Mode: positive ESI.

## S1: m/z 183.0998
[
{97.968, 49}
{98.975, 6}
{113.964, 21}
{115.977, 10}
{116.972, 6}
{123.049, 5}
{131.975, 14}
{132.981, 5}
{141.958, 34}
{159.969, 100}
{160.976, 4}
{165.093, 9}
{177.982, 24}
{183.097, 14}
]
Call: Reads as inorganic or metal-containing ion. (p = 0.80). Eluted at 11.7 min.

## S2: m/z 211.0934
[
{84.951, 7}
{105.034, 31} [C7H5O+]
{106.036, 11}
{107.090, 6}
{136.933, 5}
{149.058, 100} [C7H10NaO2+]
{150.067, 11}
{170.911, 5}
{176.981, 5}
{179.107, 5}
{186.967, 6}
{188.926, 9}
{191.056, 5}
{193.909, 6}
{193.925, 11}
{199.062, 6}
{201.917, 6}
{204.966, 5}
{205.943, 6}
{209.115, 9}
]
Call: Ion formula probably C9H16NaO4+. A better scan would help confirm this. (p = 0.80). Eluted at 11.7 min.

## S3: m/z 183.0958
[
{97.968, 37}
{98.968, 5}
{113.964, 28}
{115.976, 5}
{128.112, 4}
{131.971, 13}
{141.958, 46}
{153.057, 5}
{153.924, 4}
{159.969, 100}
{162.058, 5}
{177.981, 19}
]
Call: Reads as inorganic or metal-containing ion. (p = 0.80). Eluted at 11.7 min.

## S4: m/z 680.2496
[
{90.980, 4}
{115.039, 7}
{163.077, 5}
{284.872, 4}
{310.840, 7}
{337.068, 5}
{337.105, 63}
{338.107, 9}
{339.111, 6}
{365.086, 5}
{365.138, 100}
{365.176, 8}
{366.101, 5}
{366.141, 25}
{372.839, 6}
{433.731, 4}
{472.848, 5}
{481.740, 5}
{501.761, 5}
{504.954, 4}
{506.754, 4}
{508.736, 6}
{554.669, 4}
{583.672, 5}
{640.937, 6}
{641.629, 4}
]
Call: Ion formula probably C35H35N8O5S+. What was isolated is the M+1 isotope of that ion. (p = 0.64). Eluted at 11.8 min.

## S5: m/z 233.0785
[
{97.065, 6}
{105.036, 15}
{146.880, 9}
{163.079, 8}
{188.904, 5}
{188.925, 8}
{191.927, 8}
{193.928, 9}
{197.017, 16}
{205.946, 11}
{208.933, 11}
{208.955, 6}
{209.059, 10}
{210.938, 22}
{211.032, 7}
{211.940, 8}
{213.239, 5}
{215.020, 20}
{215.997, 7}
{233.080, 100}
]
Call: Ion formula C11H14NaO4+; adduct and structure open. Another ion of the same compound would help confirm this. Eluted at 11.8 min.

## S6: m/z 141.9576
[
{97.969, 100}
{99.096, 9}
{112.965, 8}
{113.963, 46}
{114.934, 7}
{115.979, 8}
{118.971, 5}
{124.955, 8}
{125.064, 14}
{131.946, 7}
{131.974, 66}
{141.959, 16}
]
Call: Reads as inorganic or metal-containing ion. (p = 0.80). Eluted at 11.9 min.

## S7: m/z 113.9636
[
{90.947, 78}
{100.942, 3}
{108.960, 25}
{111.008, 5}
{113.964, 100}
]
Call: Reads as iron adduct ion (FeC2H4NO+). (p = 0.97). Eluted at 11.9 min.

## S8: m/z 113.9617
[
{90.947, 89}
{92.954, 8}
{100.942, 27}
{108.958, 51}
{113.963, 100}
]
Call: Reads as inorganic or metal-containing ion. A better scan would help confirm this. (p = 0.77). Eluted at 12.0 min.

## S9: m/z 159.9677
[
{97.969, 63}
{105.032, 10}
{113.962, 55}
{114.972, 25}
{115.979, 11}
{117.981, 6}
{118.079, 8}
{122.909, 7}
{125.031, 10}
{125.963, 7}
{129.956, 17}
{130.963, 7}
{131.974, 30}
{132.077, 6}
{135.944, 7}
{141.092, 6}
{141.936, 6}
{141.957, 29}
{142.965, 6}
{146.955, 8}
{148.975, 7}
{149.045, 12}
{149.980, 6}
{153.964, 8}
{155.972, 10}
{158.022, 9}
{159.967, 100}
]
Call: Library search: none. Formula: undetermined. Precursor loses H2O to 141.957, CO to 131.974, CH2O to 129.956, CH2O2 to 113.962. Eluted at 12.0 min.

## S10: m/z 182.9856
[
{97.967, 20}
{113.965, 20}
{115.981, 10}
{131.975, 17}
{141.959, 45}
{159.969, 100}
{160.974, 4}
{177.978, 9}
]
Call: Reads as inorganic or metal-containing ion. (p = 0.80). Eluted at 12.1 min.

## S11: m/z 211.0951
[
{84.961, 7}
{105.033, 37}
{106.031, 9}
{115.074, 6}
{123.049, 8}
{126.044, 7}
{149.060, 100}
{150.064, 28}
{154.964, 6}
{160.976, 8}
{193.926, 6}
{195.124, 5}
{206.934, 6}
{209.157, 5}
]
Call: Ion formula probably C9H16NaO4+. A better scan would help confirm this. Eluted at 12.1 min.

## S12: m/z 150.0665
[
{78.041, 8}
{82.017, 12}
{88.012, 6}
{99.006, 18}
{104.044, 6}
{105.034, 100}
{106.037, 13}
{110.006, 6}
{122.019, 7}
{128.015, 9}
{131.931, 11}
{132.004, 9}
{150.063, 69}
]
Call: Ion formula C7H8N3O+; adduct and structure open. A better scan would help confirm this. Eluted at 12.3 min.

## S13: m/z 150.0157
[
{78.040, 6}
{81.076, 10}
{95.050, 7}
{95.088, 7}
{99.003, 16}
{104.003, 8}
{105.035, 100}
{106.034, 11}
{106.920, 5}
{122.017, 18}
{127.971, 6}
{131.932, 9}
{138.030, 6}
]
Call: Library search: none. Formula: undetermined. Eluted at 12.4 min.

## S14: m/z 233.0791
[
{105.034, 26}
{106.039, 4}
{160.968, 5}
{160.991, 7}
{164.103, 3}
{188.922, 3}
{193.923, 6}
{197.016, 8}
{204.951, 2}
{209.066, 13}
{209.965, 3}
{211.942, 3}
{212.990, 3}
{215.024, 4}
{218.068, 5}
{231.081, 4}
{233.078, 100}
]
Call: Ion formula probably C11H14NaO4+. Another ion of the same compound would help confirm this. Eluted at 12.4 min.

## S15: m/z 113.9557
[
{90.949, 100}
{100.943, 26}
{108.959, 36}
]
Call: Reads as inorganic or metal-containing ion. A better scan would help confirm this. (p = 0.76). Eluted at 12.4 min.

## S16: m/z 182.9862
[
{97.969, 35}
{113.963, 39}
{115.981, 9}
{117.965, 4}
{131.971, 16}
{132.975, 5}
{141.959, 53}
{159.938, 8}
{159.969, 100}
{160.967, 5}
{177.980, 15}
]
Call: Reads as inorganic or metal-containing ion. (p = 0.80). Eluted at 12.4 min.

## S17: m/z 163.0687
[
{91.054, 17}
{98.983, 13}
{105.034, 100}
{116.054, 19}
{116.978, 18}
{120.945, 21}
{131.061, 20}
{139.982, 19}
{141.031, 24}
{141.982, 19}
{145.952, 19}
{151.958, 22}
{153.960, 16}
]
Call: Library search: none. Formula: undetermined. Eluted at 12.6 min.

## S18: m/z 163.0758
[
{105.034, 33} [C7H5O+]
{117.973, 8}
{135.003, 7}
{139.981, 7}
{140.980, 6}
{160.029, 5}
{163.074, 100} [C10H11O2+ (precursor)]
]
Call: Likely formula C10H10O2 ([M+H]+, ion C10H11O2+). (p = 0.73). Eluted at 12.7 min.
Ranked candidates for C10H10O2 [M+H]+: Allyl benzoate, C=CCOC(=O)c1ccccc1: 33%; Benzoylacetone, CC(=O)CC(=O)c1ccccc1: 4%; not listed: 63%

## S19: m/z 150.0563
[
{95.051, 13}
{105.034, 100} [C7H5O+]
{122.018, 5}
{132.003, 5}
{147.032, 7}
]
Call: Ion formula probably C8H8NO2+. (p = 0.75). Eluted at 12.8 min.

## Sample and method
Organism: Homo sapiens
MS platform: maXis
Study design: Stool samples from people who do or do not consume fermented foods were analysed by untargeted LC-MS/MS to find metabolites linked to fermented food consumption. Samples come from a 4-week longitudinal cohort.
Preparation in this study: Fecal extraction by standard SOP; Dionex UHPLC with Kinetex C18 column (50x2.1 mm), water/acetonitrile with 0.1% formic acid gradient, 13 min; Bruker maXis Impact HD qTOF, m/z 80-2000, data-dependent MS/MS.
Sample: material: feces
Title: Danone fermentation study
